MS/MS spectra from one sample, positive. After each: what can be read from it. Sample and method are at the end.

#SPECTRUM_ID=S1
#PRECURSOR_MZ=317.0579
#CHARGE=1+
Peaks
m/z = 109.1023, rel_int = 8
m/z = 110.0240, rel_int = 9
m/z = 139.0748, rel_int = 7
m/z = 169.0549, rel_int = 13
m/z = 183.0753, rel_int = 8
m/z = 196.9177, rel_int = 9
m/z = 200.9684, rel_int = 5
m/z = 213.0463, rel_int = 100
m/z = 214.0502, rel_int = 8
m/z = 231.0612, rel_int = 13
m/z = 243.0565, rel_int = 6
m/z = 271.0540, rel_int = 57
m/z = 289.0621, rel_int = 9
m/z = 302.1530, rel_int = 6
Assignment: Fragments with one fitting formula: 110.0240 C5H4NO2+, 109.1023 C8H13+. RT = 0.3 min

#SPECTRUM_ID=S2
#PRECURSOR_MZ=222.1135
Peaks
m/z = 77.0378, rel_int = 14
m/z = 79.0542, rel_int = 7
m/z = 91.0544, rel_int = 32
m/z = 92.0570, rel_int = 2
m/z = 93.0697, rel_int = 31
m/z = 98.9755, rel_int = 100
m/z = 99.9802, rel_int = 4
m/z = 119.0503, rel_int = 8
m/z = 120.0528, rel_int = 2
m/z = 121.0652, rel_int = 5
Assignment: Tentative composition C12H16NO3+. The call may need more than this one scan. Some main peaks are unassigned, so the spectrum may be mixed. RT = 0.2 min

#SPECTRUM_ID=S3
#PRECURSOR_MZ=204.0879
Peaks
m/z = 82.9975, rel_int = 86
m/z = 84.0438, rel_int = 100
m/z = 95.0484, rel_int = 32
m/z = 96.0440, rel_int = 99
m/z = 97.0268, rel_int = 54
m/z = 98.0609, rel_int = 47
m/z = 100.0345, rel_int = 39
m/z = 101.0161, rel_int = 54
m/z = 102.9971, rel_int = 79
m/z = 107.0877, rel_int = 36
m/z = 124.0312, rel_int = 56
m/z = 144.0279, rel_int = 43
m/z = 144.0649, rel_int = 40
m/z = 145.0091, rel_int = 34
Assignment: The ion is C8H14NO5+. Possibly formed in the source. RT = 0.3 min

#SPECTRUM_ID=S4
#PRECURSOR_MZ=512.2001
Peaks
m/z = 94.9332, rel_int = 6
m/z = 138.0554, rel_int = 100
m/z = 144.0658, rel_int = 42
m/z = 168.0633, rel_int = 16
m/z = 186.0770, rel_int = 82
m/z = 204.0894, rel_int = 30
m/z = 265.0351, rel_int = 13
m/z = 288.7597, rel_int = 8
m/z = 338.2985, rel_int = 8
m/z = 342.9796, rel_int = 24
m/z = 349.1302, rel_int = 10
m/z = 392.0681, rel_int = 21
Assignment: Likely Glycan Le-A Trisaccharide, CC(=O)NC1C(O)OC(CO)C(OC2OC(C)C(O)C(O)C2O)C1OC1OC(CO)C(O)C(O)C1O or a close isomer (C20H35NO15, [M+H-H2O]+). (p = 0.76). RT = 0.3 min.
Assigned peaks: m/z 138.0554 C7H8NO2+; m/z 144.0658 C6H10NO3+; m/z 186.0770 C8H12NO4+; m/z 265.0351 C12H9O7+; m/z 349.1302 C18H21O7+

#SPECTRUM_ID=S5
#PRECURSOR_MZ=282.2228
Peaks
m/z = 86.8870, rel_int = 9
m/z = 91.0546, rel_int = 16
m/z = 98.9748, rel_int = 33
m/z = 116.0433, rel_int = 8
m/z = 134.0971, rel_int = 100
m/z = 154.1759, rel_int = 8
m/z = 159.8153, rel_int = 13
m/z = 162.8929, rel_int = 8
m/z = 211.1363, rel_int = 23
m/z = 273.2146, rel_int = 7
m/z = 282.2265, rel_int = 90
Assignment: Fragments with one fitting formula: 134.0971 C9H12N+, 91.0546 C7H7+. Possible markers: 91.0546 (benzyl or tropylium). RT = 0.3 min

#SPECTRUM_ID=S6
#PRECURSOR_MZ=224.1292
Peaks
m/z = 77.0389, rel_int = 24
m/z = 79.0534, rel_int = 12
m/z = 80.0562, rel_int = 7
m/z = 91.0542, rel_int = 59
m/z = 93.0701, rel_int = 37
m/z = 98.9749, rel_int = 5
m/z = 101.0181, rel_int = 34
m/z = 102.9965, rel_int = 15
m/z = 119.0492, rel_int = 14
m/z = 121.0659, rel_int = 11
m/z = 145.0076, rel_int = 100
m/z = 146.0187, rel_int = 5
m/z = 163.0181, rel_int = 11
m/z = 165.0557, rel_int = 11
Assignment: The ion is C12H18NO3+. RT = 0.3 min

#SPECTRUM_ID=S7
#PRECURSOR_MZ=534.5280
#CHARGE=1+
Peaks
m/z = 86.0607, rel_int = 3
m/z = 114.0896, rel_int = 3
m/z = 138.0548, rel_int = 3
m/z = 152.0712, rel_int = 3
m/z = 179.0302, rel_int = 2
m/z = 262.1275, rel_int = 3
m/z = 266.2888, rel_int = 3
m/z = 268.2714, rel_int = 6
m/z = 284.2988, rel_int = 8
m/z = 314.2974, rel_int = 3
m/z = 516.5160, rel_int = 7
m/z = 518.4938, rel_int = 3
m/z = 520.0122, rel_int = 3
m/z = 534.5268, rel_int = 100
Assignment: Losses from the precursor: H2O to 516.5160. Fragments with one fitting formula: 86.0607 C4H8NO+. RT = 0.4 min

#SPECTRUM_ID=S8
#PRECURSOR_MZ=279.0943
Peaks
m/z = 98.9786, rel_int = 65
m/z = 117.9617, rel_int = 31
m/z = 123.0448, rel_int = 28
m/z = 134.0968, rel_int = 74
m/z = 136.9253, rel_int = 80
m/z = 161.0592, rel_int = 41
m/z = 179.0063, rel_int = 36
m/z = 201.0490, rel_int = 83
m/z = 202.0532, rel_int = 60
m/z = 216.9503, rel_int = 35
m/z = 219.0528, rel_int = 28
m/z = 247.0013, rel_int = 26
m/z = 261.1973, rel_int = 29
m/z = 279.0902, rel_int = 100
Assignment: Fragments with one fitting formula: 123.0448 C7H7O2+. RT = 0.3 min

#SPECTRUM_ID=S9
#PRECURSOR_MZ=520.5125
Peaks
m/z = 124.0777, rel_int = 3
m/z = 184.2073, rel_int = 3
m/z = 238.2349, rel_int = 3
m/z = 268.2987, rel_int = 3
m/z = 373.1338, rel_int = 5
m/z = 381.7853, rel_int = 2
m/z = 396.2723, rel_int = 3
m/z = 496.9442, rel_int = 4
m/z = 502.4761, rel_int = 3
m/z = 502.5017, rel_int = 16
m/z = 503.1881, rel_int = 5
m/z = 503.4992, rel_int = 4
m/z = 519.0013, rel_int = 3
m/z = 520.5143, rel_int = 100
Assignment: Tentative composition C34H66NO2+. RT = 0.3 min

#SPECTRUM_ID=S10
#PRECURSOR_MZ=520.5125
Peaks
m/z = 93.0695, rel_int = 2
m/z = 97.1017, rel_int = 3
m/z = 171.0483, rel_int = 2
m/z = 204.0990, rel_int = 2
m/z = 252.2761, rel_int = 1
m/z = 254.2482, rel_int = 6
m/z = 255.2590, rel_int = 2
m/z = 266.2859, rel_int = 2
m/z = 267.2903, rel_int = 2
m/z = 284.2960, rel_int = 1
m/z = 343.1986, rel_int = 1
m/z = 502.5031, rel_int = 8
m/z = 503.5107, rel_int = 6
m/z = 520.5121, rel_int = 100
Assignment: Ion C34H66NO2+, likely [M+H-H2O]+ of C34H67NO3; structure open. (p = 0.77). RT = 0.3 min.
Assigned peaks: m/z 93.0695 C7H9+; m/z 97.1017 C7H13+; m/z 254.2482 C16H32NO+; m/z 266.2859 C18H36N+; m/z 284.2960 C18H38NO+; m/z 502.5031 C34H64NO+; m/z 520.5121 C34H66NO2+ (precursor)

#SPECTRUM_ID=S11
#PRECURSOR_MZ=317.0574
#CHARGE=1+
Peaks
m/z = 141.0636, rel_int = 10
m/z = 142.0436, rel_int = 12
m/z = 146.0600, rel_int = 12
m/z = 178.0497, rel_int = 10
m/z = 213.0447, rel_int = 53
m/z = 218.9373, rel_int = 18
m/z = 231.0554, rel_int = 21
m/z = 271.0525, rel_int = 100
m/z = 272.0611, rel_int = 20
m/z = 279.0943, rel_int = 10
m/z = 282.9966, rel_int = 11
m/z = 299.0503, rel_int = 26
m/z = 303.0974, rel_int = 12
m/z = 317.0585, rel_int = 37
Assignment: Losses from the precursor: CH2O2 to 271.0525, C3H2O3 to 231.0554. Candidate ion formulas, none certain: C15H10FN2O5+, score 0.40. RT = 0.3 min

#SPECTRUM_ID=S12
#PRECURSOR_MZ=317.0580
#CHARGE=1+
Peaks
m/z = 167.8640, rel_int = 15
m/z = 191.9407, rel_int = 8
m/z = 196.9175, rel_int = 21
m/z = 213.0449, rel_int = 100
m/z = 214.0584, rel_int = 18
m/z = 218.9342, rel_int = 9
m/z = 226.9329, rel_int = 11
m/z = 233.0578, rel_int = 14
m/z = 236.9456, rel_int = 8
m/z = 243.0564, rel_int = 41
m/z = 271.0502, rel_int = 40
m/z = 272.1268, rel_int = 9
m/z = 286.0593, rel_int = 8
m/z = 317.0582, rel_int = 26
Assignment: Losses from the precursor: CH2O2 to 271.0502, C2H2O3 to 243.0564. RT = 0.3 min

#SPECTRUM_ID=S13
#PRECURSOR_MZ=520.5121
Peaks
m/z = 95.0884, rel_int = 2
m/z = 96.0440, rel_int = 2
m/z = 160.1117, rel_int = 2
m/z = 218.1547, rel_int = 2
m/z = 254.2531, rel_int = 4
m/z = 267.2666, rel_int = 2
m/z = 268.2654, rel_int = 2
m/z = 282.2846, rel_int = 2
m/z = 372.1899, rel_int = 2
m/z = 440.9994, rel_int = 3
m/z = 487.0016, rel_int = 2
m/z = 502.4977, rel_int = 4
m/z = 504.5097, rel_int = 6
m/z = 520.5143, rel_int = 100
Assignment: Tentative composition C34H66NO2+. A better scan would help confirm this. RT = 0.3 min

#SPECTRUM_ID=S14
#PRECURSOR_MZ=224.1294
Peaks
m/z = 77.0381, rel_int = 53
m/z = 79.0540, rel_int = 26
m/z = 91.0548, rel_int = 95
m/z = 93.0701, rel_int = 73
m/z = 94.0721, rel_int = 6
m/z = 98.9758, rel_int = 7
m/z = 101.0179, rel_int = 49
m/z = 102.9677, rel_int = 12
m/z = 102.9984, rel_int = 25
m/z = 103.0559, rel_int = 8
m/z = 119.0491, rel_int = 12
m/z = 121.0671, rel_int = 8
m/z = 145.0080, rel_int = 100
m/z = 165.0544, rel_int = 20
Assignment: The ion is C12H18NO3+. (p = 0.99). RT = 0.3 min.
Assigned peaks: m/z 77.0381 C6H5+; m/z 79.0540 C6H7+; m/z 91.0548 C7H7+; m/z 93.0701 C7H9+; m/z 119.0491 C8H7O+; m/z 165.0544 C9H9O3+

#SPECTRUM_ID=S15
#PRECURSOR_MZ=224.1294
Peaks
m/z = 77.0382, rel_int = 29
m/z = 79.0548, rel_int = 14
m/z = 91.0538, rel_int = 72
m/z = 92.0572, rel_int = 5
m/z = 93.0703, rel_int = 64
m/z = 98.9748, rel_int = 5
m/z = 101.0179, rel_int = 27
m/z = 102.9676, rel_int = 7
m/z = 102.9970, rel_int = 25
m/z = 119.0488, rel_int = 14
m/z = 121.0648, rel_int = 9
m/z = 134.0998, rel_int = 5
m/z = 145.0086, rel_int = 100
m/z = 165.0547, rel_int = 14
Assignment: The ion is C12H18NO3+. (p = 0.99). RT = 0.3 min.
Assigned peaks: m/z 77.0382 C6H5+; m/z 79.0548 C6H7+; m/z 91.0538 C7H7+; m/z 93.0703 C7H9+; m/z 119.0488 C8H7O+; m/z 121.0648 C8H9O+; m/z 165.0547 C9H9O3+
